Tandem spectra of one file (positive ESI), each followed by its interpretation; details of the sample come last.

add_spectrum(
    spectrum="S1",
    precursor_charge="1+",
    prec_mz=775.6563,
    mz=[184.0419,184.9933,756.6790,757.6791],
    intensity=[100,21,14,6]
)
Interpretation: Ion formula probably C44H90N2O6P+. What was isolated is the M+2 isotope of that ion. Observed at 1353 s.

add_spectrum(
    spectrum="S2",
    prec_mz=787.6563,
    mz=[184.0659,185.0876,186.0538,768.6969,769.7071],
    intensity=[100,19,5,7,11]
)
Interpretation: Ion formula probably C45H90N2O6P+. What was isolated is the M+2 isotope of that ion. Observed at 1333 s.

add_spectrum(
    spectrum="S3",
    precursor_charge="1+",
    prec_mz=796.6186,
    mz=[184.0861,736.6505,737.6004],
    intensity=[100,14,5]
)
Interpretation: Ion formula probably C46H87NO7P+. A better scan would help confirm this. Estimated probability 0.84. Observed at 1301 s.

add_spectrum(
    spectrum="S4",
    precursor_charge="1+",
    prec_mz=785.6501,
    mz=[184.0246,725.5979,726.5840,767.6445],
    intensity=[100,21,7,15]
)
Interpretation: Ion formula probably C45H90N2O6P+. A better scan would help confirm this. Observed at 1339 s.

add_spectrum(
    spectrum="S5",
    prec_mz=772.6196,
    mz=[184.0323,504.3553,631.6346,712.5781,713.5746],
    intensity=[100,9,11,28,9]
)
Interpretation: Ion formula probably C44H87NO7P+. A better scan would help confirm this. Observed at 1357 s.

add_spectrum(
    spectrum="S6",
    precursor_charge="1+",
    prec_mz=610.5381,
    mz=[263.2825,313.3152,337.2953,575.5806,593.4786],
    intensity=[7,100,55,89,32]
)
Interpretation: The ion is C37H72NO5+. A better scan would help confirm this. Much of the strong signal is not assigned to this ion. Observed at 1335 s.

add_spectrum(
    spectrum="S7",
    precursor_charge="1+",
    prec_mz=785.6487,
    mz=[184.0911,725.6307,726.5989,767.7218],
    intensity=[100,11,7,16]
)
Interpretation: Ion formula probably C45H90N2O6P+. A better scan would help confirm this. Much of the strong signal is not assigned to this ion. Observed at 1308 s.

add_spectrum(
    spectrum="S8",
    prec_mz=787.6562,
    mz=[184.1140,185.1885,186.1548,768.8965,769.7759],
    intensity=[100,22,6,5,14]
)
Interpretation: Ion formula probably C45H90N2O6P+. What was isolated is the M+2 isotope of that ion. Observed at 1311 s.

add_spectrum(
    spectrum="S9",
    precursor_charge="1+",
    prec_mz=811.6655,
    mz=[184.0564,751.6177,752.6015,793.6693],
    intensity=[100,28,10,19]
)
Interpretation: Ion formula probably C47H92N2O6P+. A better scan would help confirm this. Much of the strong signal is not assigned to this ion. Observed at 1342 s.

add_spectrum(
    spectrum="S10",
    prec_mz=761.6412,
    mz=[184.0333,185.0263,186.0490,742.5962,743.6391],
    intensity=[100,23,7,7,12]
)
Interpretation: Ion formula probably C43H88N2O6P+. What was isolated is the M+2 isotope of that ion. Observed at 1311 s.

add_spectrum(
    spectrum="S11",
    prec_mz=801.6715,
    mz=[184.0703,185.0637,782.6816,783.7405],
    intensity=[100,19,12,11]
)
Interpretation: Ion formula probably C46H92N2O6P+. What was isolated is the M+2 isotope of that ion. Observed at 1353 s.

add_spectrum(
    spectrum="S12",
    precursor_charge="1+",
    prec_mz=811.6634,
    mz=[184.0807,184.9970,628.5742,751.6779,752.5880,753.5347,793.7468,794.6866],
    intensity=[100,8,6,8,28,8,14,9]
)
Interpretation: Ion formula probably C47H92N2O6P+. A better scan would help confirm this. Observed at 1316 s.

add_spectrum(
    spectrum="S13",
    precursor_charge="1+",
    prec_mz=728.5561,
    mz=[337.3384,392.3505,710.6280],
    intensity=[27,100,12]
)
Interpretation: Ion formula probably C41H79NO7P+. A better scan would help confirm this. Estimated probability 0.84. Observed at 1313 s.
Annotated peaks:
  392.3505 C25H46NO2+

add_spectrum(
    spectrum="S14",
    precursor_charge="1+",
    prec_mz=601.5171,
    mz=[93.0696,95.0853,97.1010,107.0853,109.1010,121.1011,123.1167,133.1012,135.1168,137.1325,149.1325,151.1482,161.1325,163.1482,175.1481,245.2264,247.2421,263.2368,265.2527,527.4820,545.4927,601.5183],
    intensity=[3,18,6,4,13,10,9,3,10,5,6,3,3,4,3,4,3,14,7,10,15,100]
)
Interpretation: Ion formula probably C39H69O4+. Estimated probability 0.85. Observed at 1339 s.
Annotated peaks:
  93.0696 C7H9+
  95.0853 C7H11+
  97.1010 C7H13+
  107.0853 C8H11+
  109.1010 C8H13+
  121.1011 C9H13+
  123.1167 C9H15+
  133.1012 C10H13+
  135.1168 C10H15+
  137.1325 C10H17+
  149.1325 C11H17+
  151.1482 C11H19+
  161.1325 C12H17+
  163.1482 C12H19+
  175.1481 C13H19+
  245.2264 C18H29+
  247.2421 C18H31+
  263.2368 C18H31O+
  265.2527 C18H33O+
  527.4820 C36H63O2+
  545.4927 C36H65O3+
  601.5183 C39H69O4+ (precursor)

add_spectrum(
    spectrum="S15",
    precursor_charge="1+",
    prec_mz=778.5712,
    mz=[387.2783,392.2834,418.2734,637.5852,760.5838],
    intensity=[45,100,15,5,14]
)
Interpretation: Ion formula probably C45H81NO7P+. Observed at 1307 s.

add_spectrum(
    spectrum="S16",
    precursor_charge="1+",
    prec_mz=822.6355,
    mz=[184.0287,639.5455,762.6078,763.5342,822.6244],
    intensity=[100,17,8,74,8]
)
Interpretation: Ion formula probably C48H89NO7P+. A better scan would help confirm this. Estimated probability 0.79. Observed at 1292 s.
Annotated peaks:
  184.0287 C8H9O3P+•

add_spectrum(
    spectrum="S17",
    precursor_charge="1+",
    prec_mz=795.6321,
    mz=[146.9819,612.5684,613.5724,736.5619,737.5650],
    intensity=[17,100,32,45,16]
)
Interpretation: Ion C44H89N2NaO6P+, likely [M+Na]+ of C44H89N2O6P; structure open. Estimated probability 0.78. Observed at 1354 s.
Annotated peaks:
  146.9819 C2H5NaO4P+
  736.5619 C41H80NNaO6P+

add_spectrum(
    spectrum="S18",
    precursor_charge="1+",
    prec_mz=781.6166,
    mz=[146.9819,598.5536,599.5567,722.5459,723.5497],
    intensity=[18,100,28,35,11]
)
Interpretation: Ion C43H87N2NaO6P+, likely [M+Na]+ of C43H87N2O6P; structure open. Class: Sphingolipids. Estimated probability 0.90. Observed at 1314 s.
Annotated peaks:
  146.9819 C2H5NaO4P+
  722.5459 C40H78NNaO6P+

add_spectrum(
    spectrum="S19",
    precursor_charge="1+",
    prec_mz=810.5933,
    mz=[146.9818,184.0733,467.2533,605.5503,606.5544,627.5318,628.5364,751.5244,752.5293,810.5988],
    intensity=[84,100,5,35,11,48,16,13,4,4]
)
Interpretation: Ion formula probably C44H86NNaO8P+. A better scan would help confirm this. Estimated probability 0.89. Observed at 1314 s.
Annotated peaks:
  146.9818 C2H5NaO4P+
  467.2533 C23H41NaO6P+
  751.5244 C41H77NaO8P+
  810.5988 C44H86NNaO8P+ (precursor)

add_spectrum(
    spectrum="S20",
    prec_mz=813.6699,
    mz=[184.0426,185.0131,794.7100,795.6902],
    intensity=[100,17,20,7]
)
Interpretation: Ion formula probably C45H93N2NaO6P+. What was isolated is the M+2 isotope of that ion. Estimated probability 0.53. Observed at 1326 s.

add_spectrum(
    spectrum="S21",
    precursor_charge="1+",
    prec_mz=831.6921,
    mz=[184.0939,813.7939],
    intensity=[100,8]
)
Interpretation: Ion formula probably C47H96N2O7P+. A better scan would help confirm this. Observed at 1344 s.

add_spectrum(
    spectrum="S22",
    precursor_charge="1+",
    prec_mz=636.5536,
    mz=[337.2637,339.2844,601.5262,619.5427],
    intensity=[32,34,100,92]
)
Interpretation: The ion is C39H74NO5+. Much of the strong signal is not assigned to this ion. Observed at 1336 s.

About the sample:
Sample origin: Homo sapiens
MS platform: LTQ Velos ETD
Sample metadata: clinical group: undiagnosed disease network participant (proband or relative); method: LC-MS/MS lipidomics positive mode; material: blood plasma
Study: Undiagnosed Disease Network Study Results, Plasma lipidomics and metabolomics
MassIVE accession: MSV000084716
